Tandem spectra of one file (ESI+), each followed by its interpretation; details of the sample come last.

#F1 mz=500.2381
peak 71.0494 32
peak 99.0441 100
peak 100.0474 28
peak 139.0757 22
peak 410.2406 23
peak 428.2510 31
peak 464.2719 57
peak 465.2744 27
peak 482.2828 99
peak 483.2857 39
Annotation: Tentative composition C26H34N3O7+. A better scan would help confirm this. Elutes at 3.6 min.

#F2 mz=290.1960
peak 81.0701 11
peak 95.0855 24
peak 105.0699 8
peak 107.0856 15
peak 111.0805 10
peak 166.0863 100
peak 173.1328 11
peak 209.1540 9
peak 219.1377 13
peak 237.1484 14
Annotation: The ion is C14H28NO5+. A better scan would help confirm this. Some main peaks are unassigned, so the spectrum may be mixed. Elutes at 3.6 min.

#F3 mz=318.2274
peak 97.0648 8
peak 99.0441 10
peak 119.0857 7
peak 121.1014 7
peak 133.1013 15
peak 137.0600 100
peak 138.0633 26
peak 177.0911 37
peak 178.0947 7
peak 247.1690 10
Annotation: Tentative composition C16H32NO5+. Another ion of the same compound would help confirm this. Confidence 0.76. Elutes at 3.6 min.
Fragment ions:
247.1690 C16H23O2+ (loss of H9NO3)
137.0600 C8H9O2+
133.1013 C10H13+
121.1014 C9H13+
119.0857 C9H11+
99.0441 C5H7O2+
97.0648 C6H9O+

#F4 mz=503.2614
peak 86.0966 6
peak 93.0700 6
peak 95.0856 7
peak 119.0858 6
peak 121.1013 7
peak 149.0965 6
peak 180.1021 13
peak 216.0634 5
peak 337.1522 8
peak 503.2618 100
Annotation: By mass alone: 149.0965 C10H13O+, 121.1013 C9H13+, 119.0858 C9H11+, 95.0856 C7H11+, 93.0700 C7H9+, 86.0966 C5H12N+. Tentative formulas, best first: C23H39N2O10+, score 0.17. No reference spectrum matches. Elutes at 3.6 min.

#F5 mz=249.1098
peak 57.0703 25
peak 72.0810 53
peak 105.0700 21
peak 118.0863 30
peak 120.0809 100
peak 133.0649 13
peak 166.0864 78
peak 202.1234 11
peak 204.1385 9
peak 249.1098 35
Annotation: By mass alone: 120.0809 C8H10N+, 118.0863 C5H12NO2+, 105.0700 C8H9+, 72.0810 C4H10N+, 57.0703 C4H9+. No formula scored well. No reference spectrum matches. Elutes at 3.6 min.

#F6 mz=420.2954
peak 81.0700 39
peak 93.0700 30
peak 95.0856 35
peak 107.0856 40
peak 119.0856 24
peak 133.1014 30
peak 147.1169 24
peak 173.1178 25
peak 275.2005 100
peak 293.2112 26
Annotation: Tentatively the lipid MG 18:2;O3 (C21H38O7, [M+NH4]+). Confidence 0.70. Elutes at 3.7 min.
Fragment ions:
293.2112 C18H29O3+
275.2005 C18H27O2+
173.1178 C9H17O3+
147.1169 C11H15+
133.1014 C10H13+
119.0856 C9H11+
107.0856 C8H11+
95.0856 C7H11+
93.0700 C7H9+
81.0700 C6H9+

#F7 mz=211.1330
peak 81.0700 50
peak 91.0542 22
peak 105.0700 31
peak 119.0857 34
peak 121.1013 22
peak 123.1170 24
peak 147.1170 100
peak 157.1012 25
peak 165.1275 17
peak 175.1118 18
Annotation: Tentatively the lipid FA 12:2;O2 (C12H20O4, [M+H-H2O]+). Confidence 0.51. Elutes at 3.7 min.
Fragment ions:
175.1118 C12H15O+ (loss of 2 H2O)
165.1275 C11H17O+ (loss of CH2O2)
157.1012 C12H13+ (loss of 3 H2O)
147.1170 C11H15+ (loss of CH2O2 + H2O)
123.1170 C9H15+ (loss of C3H4O3)
121.1013 C9H13+ (loss of C3H6O3)
119.0857 C9H11+ (loss of C3H8O3)
105.0700 C8H9+
91.0542 C7H7+
81.0700 C6H9+

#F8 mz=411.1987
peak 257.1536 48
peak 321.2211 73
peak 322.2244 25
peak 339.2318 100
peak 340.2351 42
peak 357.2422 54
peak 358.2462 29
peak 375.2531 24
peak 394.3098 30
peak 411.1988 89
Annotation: The ion is C19H32NaO8+. Another ion of the same compound would help confirm this. Some main peaks are unassigned, so the spectrum may be mixed. Elutes at 3.7 min.

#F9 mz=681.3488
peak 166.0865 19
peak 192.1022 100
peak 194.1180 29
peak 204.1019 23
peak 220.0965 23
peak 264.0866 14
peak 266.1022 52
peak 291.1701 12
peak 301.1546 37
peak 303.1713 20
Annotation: By mass alone: 166.0865 C9H12NO2+. No formula scored well. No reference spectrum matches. Elutes at 3.7 min.

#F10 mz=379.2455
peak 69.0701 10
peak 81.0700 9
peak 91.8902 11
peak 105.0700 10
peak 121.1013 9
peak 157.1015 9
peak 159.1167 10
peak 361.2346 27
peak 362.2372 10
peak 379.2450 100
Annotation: Tentative composition C20H36NaO5+. Confidence 0.55. Elutes at 3.8 min.
Fragment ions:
379.2450 C20H36NaO5+ (precursor)
361.2346 C20H34NaO4+ (loss of H2O)
159.1167 C12H15+
157.1015 C12H13+
121.1013 C9H13+
105.0700 C8H9+
81.0700 C6H9+
69.0701 C5H9+

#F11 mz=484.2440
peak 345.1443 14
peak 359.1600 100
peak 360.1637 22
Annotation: C26H34N3O6+; most likely C26H33N3O6 as [M+H]+. No structure assigned. A better scan would help confirm this. Confidence 0.78. Elutes at 3.8 min.
Fragment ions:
359.1600 C19H23N2O5+
345.1443 C18H21N2O5+

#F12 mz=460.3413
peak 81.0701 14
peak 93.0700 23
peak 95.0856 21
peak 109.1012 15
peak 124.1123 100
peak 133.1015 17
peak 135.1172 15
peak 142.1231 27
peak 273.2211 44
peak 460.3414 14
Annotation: Tentative composition C28H46NO4+. Confidence 0.55. Elutes at 4.0 min.
Fragment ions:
460.3414 C28H46NO4+ (precursor)
273.2211 C19H29O+
142.1231 C8H16NO+
135.1172 C10H15+
133.1015 C10H13+
124.1123 C8H14N+
109.1012 C8H13+
95.0856 C7H11+
93.0700 C7H9+
81.0701 C6H9+

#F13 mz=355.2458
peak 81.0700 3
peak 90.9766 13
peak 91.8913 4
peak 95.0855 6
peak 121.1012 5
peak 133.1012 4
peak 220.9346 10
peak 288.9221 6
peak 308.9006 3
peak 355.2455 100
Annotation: By mass alone: 133.1012 C10H13+, 121.1012 C9H13+, 95.0855 C7H11+, 81.0700 C6H9+. No formula scored well. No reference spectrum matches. Elutes at 4.0 min.

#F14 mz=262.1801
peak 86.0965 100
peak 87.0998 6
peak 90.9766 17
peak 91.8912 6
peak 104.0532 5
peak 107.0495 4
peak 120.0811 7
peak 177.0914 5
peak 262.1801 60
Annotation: C16H24NO2+; most likely C16H23NO2 as [M+H]+. No structure assigned. Confidence 0.86. Elutes at 4.1 min.
Fragment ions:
262.1801 C16H24NO2+ (precursor)
177.0914 C11H13O2+ (loss of C5H11N)
120.0811 C8H10N+
107.0495 C7H7O+
86.0965 C5H12N+
Structure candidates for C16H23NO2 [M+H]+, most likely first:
O=C(CCCCc1ccc(O)cc1)N1CCCCC1 (in silico) 0.20
none of these 0.80

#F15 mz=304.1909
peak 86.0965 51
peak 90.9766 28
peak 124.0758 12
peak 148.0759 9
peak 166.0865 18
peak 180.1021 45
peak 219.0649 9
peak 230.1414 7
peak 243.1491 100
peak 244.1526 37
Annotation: The ion is C18H26NO3+. Elutes at 4.1 min.

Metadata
Organism: Homo sapiens
Mass spectrometer: Q Exactive
Preparation in this study: Stool extracts analysed by LC-MS/MS on a Q Exactive with data-dependent acquisition.
Study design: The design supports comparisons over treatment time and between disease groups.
Time: week 2
Material: feces
Clinical group: Crohn's disease
Project: Untargeted Metabolomics Samples UCSD
MassIVE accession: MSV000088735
